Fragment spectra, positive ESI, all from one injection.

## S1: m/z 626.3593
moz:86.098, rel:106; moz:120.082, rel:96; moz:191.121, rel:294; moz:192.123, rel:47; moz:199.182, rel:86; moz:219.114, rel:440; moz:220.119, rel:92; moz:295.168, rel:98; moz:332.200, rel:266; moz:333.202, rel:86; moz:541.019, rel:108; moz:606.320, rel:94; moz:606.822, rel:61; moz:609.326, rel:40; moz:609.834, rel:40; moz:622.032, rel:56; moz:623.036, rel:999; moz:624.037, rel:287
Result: C33H48N5O7+; most likely C33H47N5O7 as [M+H]+. No structure assigned. Some main peaks are unassigned, so the spectrum may be mixed. Observed at 271 s.

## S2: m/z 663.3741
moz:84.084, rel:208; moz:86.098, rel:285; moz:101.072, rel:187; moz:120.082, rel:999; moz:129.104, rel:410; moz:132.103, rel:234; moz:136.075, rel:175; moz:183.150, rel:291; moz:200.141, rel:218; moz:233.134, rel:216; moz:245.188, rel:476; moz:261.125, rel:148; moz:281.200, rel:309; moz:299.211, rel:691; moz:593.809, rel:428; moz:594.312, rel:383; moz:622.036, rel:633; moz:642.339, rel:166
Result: By mass alone: 132.103 C6H14NO2+, 129.104 C6H13N2O+, 120.082 C8H10N+, 101.072 C4H9N2O+. Commonly read as 120.082 (phenylalanine immonium), though other structures fit. Observed at 277 s.

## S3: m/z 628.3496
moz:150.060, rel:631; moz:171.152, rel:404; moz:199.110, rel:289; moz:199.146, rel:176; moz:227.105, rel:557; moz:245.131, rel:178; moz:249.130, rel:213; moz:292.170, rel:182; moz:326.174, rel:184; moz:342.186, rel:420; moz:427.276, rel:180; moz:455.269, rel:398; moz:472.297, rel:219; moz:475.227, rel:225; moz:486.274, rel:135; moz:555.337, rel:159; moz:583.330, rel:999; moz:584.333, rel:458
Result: Neutral losses: CH3NO to 583.330. Observed at 283 s.

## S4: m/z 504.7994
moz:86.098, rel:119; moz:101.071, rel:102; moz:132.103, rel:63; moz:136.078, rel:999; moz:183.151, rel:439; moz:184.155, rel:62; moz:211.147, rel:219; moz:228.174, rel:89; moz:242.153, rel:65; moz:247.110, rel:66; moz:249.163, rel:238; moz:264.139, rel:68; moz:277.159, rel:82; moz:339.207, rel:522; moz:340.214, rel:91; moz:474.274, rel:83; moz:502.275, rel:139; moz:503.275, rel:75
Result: By mass alone: 132.103 C6H14NO2+, 101.071 C4H9N2O+. Observed at 286 s.

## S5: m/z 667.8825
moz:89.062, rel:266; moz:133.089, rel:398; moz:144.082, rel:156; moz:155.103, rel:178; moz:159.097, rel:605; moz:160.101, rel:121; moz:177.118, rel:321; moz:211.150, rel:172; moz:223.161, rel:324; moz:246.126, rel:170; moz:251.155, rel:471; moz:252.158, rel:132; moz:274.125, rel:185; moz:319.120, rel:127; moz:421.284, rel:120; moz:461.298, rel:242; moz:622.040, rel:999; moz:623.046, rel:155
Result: By mass alone: 144.082 C10H10N+. Observed at 302 s.

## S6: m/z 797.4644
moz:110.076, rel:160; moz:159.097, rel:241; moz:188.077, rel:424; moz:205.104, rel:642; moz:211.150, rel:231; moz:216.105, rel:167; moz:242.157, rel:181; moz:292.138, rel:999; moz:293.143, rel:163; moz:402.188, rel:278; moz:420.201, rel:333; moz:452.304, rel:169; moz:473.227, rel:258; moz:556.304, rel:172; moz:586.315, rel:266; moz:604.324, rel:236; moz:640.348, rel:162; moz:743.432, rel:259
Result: Neutral losses: 3 H2O to 743.432. Observed at 304 s.

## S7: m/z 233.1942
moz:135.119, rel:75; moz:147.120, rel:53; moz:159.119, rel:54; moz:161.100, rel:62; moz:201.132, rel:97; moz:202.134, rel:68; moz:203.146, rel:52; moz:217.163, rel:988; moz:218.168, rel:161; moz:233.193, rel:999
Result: Formula candidates: C13H29OS+ (54% of fragment height). Observed at 459 s.

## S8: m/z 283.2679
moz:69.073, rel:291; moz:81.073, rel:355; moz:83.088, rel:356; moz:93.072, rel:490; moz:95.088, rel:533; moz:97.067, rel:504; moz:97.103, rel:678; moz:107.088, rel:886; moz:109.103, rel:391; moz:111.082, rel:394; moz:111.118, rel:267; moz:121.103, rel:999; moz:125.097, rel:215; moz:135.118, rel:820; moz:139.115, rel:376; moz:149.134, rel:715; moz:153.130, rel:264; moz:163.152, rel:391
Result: No annotation. Observed at 461 s.

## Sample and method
Source given for the study: food fermentation metagenome
Mass spectrometer: maXis
Sample metadata: method: C18 RP-UHPLC, positive mode, maXis Impact; extract: ethanol
Data set: GFOP - Food - Plate6 chocolate tea egg
Accession: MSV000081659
